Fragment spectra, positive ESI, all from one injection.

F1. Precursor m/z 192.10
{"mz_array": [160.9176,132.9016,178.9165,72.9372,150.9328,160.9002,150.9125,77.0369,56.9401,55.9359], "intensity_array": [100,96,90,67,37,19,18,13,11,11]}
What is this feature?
Likely inorganic or metal-containing ion. (p = 0.80). tR 296 s.

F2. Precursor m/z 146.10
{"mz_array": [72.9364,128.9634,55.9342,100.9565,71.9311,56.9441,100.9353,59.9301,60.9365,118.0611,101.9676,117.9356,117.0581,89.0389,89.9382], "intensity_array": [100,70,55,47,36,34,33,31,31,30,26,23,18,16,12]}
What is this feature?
Likely inorganic or metal-containing ion. (p = 0.80). tR 296 s.

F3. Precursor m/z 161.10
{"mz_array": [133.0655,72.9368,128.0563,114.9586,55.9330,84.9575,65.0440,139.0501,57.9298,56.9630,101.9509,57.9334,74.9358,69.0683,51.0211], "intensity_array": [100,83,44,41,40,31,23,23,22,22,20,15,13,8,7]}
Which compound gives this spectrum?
Likely inorganic or metal-containing ion. This scan alone may not settle the call. (p = 0.78). tR 296 s.

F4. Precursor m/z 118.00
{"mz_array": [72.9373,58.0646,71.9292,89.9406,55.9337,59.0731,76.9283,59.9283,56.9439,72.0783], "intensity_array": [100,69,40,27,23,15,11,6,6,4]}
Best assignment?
Likely inorganic or metal-containing ion. (p = 0.80). tR 296 s.

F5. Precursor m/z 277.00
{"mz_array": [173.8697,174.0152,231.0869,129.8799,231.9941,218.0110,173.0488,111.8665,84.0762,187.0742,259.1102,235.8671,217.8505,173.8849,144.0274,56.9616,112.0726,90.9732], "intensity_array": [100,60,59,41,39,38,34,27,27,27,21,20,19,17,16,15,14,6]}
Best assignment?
Likely inorganic or metal-containing ion. This scan alone may not settle the call. (p = 0.78). tR 296 s.

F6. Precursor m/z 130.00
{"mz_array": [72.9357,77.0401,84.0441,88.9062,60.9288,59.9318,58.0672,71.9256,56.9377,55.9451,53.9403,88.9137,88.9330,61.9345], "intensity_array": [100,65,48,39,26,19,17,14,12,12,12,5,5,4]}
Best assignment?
Likely inorganic or metal-containing ion. This scan alone may not settle the call. (p = 0.78). tR 296 s.

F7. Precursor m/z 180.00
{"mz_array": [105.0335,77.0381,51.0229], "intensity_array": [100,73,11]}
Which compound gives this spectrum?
Likely inorganic or metal-containing ion. This scan alone may not settle the call. (p = 0.78). tR 297 s.

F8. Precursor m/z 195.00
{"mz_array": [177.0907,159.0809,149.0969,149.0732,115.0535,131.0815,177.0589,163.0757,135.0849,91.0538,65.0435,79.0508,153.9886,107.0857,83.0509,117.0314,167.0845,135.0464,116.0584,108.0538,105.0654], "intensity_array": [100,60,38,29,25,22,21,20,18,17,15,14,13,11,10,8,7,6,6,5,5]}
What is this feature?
No confident formula. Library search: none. tR 297 s.

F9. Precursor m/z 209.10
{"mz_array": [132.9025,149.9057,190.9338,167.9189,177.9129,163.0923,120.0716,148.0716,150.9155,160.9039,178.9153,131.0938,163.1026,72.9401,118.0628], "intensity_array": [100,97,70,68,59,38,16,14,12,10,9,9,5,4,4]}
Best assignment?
Likely inorganic or metal-containing ion. (p = 0.80). tR 297 s.

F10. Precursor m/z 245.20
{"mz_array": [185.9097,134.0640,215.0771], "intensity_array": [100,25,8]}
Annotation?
Likely inorganic or metal-containing ion. This scan alone may not settle the call. (p = 0.78). tR 297 s.

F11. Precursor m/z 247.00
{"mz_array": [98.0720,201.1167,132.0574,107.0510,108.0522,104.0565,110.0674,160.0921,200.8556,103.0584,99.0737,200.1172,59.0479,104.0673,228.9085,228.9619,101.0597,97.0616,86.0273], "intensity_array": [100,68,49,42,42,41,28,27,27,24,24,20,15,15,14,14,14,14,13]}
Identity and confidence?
Likely inorganic or metal-containing ion. This scan alone may not settle the call. (p = 0.78). tR 297 s.

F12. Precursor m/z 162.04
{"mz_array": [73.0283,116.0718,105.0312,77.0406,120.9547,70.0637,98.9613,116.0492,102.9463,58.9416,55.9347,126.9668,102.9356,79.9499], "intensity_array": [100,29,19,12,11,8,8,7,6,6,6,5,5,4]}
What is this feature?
No confident formula. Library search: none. tR 297 s.

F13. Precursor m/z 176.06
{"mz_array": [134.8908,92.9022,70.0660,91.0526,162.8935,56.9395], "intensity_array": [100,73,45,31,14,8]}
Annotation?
Likely inorganic or metal-containing ion. This scan alone may not settle the call. (p = 0.78). tR 297 s.

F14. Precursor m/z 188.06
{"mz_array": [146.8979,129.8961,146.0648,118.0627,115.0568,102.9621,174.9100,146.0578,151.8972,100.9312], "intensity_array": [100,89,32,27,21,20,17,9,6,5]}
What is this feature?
Likely inorganic or metal-containing ion. This scan alone may not settle the call. (p = 0.78). tR 297 s.

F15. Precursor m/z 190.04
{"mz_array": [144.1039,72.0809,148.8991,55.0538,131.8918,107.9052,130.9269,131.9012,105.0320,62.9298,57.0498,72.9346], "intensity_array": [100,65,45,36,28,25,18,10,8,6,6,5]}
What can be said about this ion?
Likely inorganic or metal-containing ion. This scan alone may not settle the call. (p = 0.78). tR 298 s.

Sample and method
Organism or sample type: Mus musculus
Acquired on: ABI Sciex 5600 TripleTOF
This injection: genotype: wild type; treatment: PCB126; material: serum; chromatography: Reversed phase; ACQUITY UPLC BEH C18 (100 x 2.1mm,1.7um)
Data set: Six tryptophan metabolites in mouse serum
